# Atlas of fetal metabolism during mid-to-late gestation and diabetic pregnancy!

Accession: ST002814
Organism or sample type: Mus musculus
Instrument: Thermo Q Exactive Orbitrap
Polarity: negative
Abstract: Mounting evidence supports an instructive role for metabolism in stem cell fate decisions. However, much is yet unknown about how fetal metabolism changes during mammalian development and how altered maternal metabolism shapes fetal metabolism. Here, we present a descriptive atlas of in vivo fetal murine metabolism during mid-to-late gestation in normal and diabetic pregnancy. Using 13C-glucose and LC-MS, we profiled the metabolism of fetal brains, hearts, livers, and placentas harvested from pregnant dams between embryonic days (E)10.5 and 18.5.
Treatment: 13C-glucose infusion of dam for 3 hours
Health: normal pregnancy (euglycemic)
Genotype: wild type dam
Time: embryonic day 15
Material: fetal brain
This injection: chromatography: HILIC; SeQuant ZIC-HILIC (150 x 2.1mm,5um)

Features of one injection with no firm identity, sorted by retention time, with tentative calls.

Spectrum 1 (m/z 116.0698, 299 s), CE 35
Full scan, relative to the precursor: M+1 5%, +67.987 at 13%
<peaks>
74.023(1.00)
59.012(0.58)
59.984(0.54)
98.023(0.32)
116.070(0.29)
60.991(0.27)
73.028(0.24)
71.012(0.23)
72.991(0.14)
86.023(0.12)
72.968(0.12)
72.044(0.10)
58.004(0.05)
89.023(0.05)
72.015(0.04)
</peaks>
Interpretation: Losses from the precursor: C3H6 to 74.023, C2H7N to 71.012.

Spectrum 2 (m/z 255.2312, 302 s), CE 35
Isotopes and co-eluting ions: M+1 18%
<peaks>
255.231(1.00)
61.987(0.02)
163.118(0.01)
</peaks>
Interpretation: The ion is C16H31O2-. A better scan would help confirm this.

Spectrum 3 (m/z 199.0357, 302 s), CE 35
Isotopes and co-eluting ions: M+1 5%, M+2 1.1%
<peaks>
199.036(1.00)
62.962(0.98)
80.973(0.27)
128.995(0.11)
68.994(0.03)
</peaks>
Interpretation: Best ion formula, uncertain: C5H12O6P-. Some main peaks are unassigned, so the spectrum may be mixed.

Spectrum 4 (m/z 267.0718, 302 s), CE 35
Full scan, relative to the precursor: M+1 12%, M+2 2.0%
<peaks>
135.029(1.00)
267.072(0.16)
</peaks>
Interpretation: Ion C10H11N4O5-, likely [M-H]- of C10H12N4O5; structure open. A better scan would help confirm this. (p = 0.74).
Peak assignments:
  135.029 = C4H7O5-
  267.072 = precursor
Candidates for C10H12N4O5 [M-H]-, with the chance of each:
  Inosine, O=c1nc[nH]c2c1ncn2C1OC(CO)C(O)C1O, p=0.29
  Allopurinol riboside, OCC1OC(n2ncc3c(O)ncnc32)C(O)C1O, p=0.11
  other, p=0.60

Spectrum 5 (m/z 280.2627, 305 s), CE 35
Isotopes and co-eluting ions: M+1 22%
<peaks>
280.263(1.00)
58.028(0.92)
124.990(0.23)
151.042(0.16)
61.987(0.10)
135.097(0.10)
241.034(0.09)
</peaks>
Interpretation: Best ion formula, uncertain: C18H34NO-. Some main peaks are unassigned, so the spectrum may be mixed.

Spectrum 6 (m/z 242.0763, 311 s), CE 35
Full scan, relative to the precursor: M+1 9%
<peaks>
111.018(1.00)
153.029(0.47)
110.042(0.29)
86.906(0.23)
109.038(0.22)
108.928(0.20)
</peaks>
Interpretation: [M-H]- of C9H13N3O5; best candidate, uncertain: NCC1OC(c2c[nH]c(=O)[nH]c2=O)C(O)C1O. A better scan would help confirm this. (p = 0.55).
Candidates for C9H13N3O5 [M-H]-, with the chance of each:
  NCC1OC(c2c[nH]c(=O)[nH]c2=O)C(O)C1O, p=0.55
  O=c1[nH]cc(C2NC(CO)C(O)C2O)c(=O)[nH]1, p=0.07
  CC(=O)NCC(O)C(O)c1cc(=O)[nH][nH]c1=O, p=0.03
  other, p=0.35

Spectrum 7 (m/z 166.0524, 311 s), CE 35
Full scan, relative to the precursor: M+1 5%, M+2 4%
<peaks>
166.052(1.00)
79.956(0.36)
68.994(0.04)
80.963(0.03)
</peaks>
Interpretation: Reads as inorganic or metal-containing ion. A better scan would help confirm this. (p = 0.78)

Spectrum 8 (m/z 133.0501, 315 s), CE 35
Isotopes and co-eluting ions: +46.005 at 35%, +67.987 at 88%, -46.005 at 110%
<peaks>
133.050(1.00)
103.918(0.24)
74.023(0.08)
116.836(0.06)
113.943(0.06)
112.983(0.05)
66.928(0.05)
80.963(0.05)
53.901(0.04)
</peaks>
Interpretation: Best ion formula, uncertain: C5H9O4-.

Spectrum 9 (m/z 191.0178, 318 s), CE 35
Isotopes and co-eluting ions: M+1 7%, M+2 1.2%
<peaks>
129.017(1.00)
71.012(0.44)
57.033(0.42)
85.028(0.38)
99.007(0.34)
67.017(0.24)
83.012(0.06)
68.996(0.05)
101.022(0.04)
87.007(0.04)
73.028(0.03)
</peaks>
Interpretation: The ion is C6H7O7-. Some main peaks are unassigned, so the spectrum may be mixed.

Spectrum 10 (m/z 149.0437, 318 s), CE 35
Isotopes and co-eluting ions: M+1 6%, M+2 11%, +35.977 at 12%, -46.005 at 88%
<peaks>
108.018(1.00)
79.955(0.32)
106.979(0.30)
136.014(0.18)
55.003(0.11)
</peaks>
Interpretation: The ion is C5H9O5-. A better scan would help confirm this. Some main peaks are unassigned, so the spectrum may be mixed.

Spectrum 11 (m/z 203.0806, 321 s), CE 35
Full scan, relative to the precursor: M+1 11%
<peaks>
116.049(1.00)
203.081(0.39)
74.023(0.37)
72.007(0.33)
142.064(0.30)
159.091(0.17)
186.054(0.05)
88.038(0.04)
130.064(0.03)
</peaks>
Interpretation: Best ion formula, uncertain: C11H11N2O2-. This spectrum alone may not be enough to confirm it. Some main peaks are unassigned, so the spectrum may be mixed.

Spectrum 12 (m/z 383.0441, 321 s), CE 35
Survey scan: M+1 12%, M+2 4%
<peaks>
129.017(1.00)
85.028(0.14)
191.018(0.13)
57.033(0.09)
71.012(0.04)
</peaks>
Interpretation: The ion is C12H15O14-. Another ion of the same compound would help confirm this. Some main peaks are unassigned, so the spectrum may be mixed.

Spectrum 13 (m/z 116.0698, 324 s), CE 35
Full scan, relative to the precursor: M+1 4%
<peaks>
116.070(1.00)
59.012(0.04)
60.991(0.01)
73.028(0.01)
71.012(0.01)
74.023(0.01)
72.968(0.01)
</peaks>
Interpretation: Losses from the precursor: C3H6 to 74.023, C2H7N to 71.012.

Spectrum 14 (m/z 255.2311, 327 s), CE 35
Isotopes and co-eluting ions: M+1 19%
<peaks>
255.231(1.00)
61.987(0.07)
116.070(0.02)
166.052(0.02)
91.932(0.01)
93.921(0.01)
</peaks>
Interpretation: Best ion formula, uncertain: C16H31O2-.

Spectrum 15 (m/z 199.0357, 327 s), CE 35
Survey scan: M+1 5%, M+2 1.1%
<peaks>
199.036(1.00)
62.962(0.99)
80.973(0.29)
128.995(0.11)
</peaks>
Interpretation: Best ion formula, uncertain: C5H12O6P-. Some main peaks are unassigned, so the spectrum may be mixed.

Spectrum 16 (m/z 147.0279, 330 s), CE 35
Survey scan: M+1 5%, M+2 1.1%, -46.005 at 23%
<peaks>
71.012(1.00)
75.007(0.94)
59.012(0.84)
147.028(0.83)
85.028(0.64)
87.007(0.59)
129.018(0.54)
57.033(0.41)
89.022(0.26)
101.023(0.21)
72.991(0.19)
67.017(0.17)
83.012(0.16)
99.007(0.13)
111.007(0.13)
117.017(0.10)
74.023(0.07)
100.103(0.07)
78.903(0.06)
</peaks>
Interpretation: Losses from the precursor: H2O to 129.018, CH2O2 to 101.023, C2H4O2 to 87.007, CH2O2 + H2O to 83.012.

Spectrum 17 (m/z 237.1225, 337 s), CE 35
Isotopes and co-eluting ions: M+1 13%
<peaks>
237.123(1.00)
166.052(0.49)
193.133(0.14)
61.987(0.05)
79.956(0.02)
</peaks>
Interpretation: Best ion formula, uncertain: C12H17N2O3-. A better scan would help confirm this. (p = 0.87).
Peak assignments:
  166.052 = C8H8NO3-
  193.133 = C11H17N2O-
  237.123 = precursor

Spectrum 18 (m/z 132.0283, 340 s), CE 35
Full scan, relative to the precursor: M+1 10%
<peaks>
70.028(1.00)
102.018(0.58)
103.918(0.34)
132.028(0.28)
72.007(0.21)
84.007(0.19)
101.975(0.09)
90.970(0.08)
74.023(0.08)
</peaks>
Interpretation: Losses from the precursor: CH2O to 102.018, C2H4O2 to 72.007. Fragments with one fitting formula: 74.023 C2H4NO2-.

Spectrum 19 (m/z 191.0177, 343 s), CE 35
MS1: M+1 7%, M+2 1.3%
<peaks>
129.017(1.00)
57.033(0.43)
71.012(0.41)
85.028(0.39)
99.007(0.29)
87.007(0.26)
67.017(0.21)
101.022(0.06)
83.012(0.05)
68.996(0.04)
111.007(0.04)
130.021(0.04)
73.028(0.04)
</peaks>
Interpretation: The ion is C6H7O7-. Some main peaks are unassigned, so the spectrum may be mixed.

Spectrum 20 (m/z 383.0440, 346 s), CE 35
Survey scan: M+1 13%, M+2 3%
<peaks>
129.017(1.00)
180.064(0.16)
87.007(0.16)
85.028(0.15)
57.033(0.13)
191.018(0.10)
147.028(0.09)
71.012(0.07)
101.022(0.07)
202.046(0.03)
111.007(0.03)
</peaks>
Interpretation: The ion is C12H15O14-. A better scan would help confirm this. Some main peaks are unassigned, so the spectrum may be mixed.

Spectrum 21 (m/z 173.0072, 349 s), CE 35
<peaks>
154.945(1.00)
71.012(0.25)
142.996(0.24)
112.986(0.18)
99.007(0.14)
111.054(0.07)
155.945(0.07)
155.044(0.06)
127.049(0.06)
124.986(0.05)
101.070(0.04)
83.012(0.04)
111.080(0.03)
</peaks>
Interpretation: The ion is C6H5O6-. A better scan would help confirm this. Some main peaks are unassigned, so the spectrum may be mixed. The spectrum may be mixed.

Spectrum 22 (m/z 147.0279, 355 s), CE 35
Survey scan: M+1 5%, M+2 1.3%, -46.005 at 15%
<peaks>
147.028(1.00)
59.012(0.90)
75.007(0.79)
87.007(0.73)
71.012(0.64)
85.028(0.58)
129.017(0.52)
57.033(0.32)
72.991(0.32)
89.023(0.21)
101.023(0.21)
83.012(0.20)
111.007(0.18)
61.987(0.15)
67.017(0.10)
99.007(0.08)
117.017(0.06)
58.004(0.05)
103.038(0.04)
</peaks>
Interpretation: Losses from the precursor: H2O to 129.017, CH2O2 to 101.023, C2H4O2 to 87.007, CH2O2 + H2O to 83.012.
